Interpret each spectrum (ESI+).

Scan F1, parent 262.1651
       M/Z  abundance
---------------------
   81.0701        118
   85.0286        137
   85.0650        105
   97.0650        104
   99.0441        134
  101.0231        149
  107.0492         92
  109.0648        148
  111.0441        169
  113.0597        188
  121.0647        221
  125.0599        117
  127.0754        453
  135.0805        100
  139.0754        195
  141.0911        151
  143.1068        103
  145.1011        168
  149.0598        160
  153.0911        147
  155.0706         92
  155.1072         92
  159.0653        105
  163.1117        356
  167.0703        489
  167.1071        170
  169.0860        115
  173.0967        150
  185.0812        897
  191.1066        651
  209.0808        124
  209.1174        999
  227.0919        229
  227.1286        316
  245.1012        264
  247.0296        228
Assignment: Ion formula probably C12H24NO5+. Estimated probability 0.79. It comes off at 242 s.
Peaks: 227.1286 = C12H19O4+ (loss of H2O + NH3); 209.1174 = C12H17O3+ (loss of 2 H2O + NH3); 191.1066 = C12H15O2+ (loss of H9NO3); 185.0812 = C9H13O4+ (loss of C3H11NO); 173.0967 = C12H13O+ (loss of H11NO4); 169.0860 = C9H13O3+ (loss of C3H11NO2); 167.1071 = C10H15O2+ (loss of C2H9NO3); 167.0703 = C9H11O3+ (loss of C3H13NO2); 163.1117 = C11H15O+ (loss of CH9NO4); 159.0653 = C7H11O4+; 155.1072 = C9H15O2+; 153.0911 = C9H13O2+; 149.0598 = C9H9O2+; 145.1011 = C11H13+; 143.1068 = C8H15O2+; 141.0911 = C8H13O2+; 139.0754 = C8H11O2+; 135.0805 = C9H11O+; 127.0754 = C7H11O2+; 125.0599 = C7H9O2+; 121.0647 = C8H9O+; 113.0597 = C6H9O2+; 111.0441 = C6H7O2+; 109.0648 = C7H9O+; 107.0492 = C7H7O+; 101.0231 = C4H5O3+; 99.0441 = C5H7O2+; 97.0650 = C6H9O+; 85.0650 = C5H9O+; 85.0286 = C4H5O2+; 81.0701 = C6H9+

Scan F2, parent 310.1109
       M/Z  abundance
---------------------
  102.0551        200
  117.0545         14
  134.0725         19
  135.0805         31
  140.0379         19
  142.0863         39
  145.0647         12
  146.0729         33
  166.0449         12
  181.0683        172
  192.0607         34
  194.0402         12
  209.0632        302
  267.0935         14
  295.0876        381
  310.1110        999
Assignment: Ion C15H20NO4S+, likely [M+H]+ of C15H19NO4S; structure open. Estimated probability 0.83. It comes off at 245 s.
Peaks: 310.1110 = C15H20NO4S+ (precursor); 295.0876 = C14H17NO4S+•; 209.0632 = C11H13O2S+; 181.0683 = C10H13OS+; 142.0863 = C7H12NO2+; 140.0379 = C3H10NO3S+; 135.0805 = C9H11O+; 102.0551 = C4H8NO2+

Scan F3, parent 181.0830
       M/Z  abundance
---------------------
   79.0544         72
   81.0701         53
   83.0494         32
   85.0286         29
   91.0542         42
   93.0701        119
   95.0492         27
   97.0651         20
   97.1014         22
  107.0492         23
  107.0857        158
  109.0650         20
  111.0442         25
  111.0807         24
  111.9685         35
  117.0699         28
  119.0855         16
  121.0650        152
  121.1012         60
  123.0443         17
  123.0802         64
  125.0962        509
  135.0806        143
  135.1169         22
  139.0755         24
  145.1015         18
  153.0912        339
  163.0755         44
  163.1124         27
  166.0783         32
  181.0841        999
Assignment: Ion formula probably C8H14NaO3+. A better scan would help confirm this. Estimated probability 0.74. It comes off at 245 s.
Peaks: 181.0841 = C8H14NaO3+ (precursor); 139.0755 = C8H11O2+ (loss of H3NaO); 123.0802 = C8H11O+ (loss of H3NaO2); 121.0650 = C8H9O+ (loss of H5NaO2); 111.0807 = C7H11O+ (loss of CH3NaO2); 111.0442 = C6H7O2+ (loss of C2H7NaO); 107.0857 = C8H11+ (loss of H3NaO3); 107.0492 = C7H7O+ (loss of CH7NaO2); 97.1014 = C7H13+ (loss of CHNaO3); 95.0492 = C6H7O+ (loss of C2H7NaO2); 93.0701 = C7H9+ (loss of CH5NaO3); 91.0542 = C7H7+ (loss of CH7NaO3); 85.0286 = C4H5O2+ (loss of C4H9NaO); 83.0494 = C5H7O+ (loss of C3H7NaO2); 81.0701 = C6H9+; 79.0544 = C6H7+

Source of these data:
Source given for the study: Ocean Environmental Samples
Acquired on: Q Exactive
Sample: method: Q Exactive LC-MS
Project: 220420 PlumesBlooms EnvMetabOrbi
MassIVE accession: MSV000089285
